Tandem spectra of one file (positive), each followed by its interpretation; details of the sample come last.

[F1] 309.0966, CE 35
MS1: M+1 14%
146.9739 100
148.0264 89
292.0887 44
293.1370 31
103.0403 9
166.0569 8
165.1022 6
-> Ion formula C15H17O7+; adduct and structure open. This scan alone may not settle the call. Some main peaks are unassigned, so the spectrum may be mixed. tR 55.1 min.

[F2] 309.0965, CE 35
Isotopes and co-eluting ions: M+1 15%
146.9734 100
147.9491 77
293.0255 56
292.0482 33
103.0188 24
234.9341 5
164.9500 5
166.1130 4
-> Ion formula C15H17O7+; adduct and structure open. This scan alone may not settle the call. Some main peaks are unassigned, so the spectrum may be mixed. tR 55.1 min.

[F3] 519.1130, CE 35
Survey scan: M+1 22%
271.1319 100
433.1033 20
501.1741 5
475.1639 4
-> [M+H]+ of C24H22O13; a weak lead is O=C(O)CC(=O)OCC1OC(Oc2cc(O)c3c(=O)cc(-c4ccc(O)cc4)oc3c2)C(O)C(O)C1O or something close to it. This scan alone may not settle the call. tR 55.2 min.
Fragment ions: 271.1319 = C17H19O3+

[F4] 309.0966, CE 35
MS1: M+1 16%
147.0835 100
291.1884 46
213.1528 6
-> Ion formula C15H17O7+; adduct and structure open. This scan alone may not settle the call. Some main peaks are unassigned, so the spectrum may be mixed. tR 55.4 min.

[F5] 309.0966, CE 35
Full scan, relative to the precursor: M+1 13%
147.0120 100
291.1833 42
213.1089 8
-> Ion formula C15H17O7+; adduct and structure open. This scan alone may not settle the call. Some main peaks are unassigned, so the spectrum may be mixed. tR 55.4 min.

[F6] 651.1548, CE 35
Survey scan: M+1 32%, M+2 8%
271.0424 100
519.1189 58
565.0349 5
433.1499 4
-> Ion formula C29H31O17+; adduct and structure open. This scan alone may not settle the call. tR 55.4 min.

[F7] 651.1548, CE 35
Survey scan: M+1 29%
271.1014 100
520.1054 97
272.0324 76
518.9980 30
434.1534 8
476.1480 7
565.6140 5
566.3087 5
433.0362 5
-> Ion formula C29H31O17+; adduct and structure open. This scan alone may not settle the call. tR 55.5 min.
Fragment ions: 520.1054 = C20H24O16+• | 272.0324 = C14H8O6+• | 271.1014 = C9H19O9+

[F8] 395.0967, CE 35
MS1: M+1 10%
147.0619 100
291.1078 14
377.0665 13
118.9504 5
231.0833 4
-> Ion formula C18H19O10+; adduct and structure open. This scan alone may not settle the call. Some main peaks are unassigned, so the spectrum may be mixed. tR 55.6 min.

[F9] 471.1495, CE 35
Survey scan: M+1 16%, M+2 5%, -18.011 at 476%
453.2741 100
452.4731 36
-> Best ion formula, uncertain: C21H27O12+. Another ion of the same compound would help confirm this. Some main peaks are unassigned, so the spectrum may be mixed. tR 55.7 min.

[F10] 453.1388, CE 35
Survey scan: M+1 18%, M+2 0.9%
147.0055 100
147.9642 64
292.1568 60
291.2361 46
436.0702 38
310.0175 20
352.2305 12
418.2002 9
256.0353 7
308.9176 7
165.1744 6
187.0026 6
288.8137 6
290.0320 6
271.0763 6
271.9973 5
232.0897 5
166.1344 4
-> Ion formula C21H25O11+; adduct and structure open. This scan alone may not settle the call. Some main peaks are unassigned, so the spectrum may be mixed. tR 55.7 min.

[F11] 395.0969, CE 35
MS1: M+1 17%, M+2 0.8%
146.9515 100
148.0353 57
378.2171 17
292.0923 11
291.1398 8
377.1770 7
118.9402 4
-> Ion formula C18H19O10+; adduct and structure open. This scan alone may not settle the call. Some main peaks are unassigned, so the spectrum may be mixed. tR 55.7 min.

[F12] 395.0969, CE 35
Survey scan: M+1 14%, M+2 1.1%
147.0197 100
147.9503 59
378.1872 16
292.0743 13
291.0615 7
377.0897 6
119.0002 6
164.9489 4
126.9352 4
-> Ion formula C18H19O10+; adduct and structure open. This scan alone may not settle the call. Some main peaks are unassigned, so the spectrum may be mixed. tR 55.7 min.

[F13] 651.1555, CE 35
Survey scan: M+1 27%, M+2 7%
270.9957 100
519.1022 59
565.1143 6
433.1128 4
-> Ion formula C29H31O17+; adduct and structure open. This scan alone may not settle the call. tR 56.0 min.

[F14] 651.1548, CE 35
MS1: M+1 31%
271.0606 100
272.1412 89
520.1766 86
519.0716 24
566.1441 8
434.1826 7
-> Ion formula C29H31O17+; adduct and structure open. This scan alone may not settle the call. tR 56.1 min.
Fragment ions: 272.1412 = C17H20O3+• | 271.0606 = C15H11O5+

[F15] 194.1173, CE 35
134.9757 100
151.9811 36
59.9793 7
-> Best ion formula, uncertain: C11H16NO2+. Some main peaks are unassigned, so the spectrum may be mixed. tR 56.1 min.

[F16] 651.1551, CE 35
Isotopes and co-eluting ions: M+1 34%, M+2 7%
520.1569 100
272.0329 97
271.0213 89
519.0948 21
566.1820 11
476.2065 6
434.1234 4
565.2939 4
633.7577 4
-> Ion formula C29H31O17+; adduct and structure open. This scan alone may not settle the call. tR 56.1 min.

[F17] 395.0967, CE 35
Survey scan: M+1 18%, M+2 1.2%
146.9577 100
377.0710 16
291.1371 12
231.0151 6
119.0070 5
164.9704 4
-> Ion formula C18H19O10+; adduct and structure open. This scan alone may not settle the call. Some main peaks are unassigned, so the spectrum may be mixed. tR 56.2 min.

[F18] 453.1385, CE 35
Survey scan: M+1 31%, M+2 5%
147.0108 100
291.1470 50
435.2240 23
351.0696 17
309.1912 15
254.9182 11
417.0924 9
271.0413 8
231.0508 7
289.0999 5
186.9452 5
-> Ion formula C21H25O11+; adduct and structure open. This scan alone may not settle the call. Some main peaks are unassigned, so the spectrum may be mixed. tR 56.3 min.

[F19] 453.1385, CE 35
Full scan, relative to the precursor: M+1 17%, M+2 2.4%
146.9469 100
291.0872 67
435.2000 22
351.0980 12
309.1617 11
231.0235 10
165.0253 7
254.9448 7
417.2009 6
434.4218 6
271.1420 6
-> Ion formula C21H25O11+; adduct and structure open. This scan alone may not settle the call. Some main peaks are unassigned, so the spectrum may be mixed. tR 56.3 min.

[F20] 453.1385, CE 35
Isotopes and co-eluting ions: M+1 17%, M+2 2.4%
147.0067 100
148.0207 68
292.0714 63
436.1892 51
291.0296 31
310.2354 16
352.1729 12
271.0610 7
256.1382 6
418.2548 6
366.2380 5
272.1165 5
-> Ion formula C21H25O11+; adduct and structure open. This scan alone may not settle the call. tR 56.3 min.

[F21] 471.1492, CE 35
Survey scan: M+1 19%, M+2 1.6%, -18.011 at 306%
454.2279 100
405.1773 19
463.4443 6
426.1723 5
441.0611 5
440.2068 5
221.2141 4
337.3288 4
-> Best ion formula, uncertain: C21H27O12+. Another ion of the same compound would help confirm this. Some main peaks are unassigned, so the spectrum may be mixed. tR 56.4 min.

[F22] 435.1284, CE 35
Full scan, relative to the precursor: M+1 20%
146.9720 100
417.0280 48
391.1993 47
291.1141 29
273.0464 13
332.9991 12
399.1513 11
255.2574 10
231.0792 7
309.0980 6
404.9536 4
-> Ion formula C21H23O10+; adduct and structure open. Another ion of the same compound would help confirm this. Some main peaks are unassigned, so the spectrum may be mixed. tR 56.6 min.

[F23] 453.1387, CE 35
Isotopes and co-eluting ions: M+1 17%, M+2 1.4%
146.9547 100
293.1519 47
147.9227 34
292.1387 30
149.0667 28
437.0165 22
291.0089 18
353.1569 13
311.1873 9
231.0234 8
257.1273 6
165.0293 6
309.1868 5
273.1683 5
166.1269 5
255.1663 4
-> Ion formula C21H25O11+; adduct and structure open. This scan alone may not settle the call. Some main peaks are unassigned, so the spectrum may be mixed. tR 56.6 min.

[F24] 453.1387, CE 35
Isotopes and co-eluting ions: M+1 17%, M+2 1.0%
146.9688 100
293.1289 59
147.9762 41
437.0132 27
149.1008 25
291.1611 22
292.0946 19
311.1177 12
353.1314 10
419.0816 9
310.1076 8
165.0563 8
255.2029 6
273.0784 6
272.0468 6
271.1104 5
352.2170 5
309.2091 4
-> Ion formula C21H25O11+; adduct and structure open. This scan alone may not settle the call. Some main peaks are unassigned, so the spectrum may be mixed. tR 56.6 min.

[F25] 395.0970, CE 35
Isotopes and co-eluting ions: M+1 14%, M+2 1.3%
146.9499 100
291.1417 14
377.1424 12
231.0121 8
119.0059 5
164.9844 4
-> Ion formula C18H19O10+; adduct and structure open. This scan alone may not settle the call. Some main peaks are unassigned, so the spectrum may be mixed. tR 56.7 min.

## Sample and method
Listed for the study as a whole: Petroselinum crispum, blank sample
Instrument: LTQ-FT (Thermo Fisher Scientific)
Run details: tissue: shoot; treatment: greenhouse grown, 34S labeled; organism: Petroselinum crispum; cultivar: Paramount
Project: LC-MS analysis of parsley
Repository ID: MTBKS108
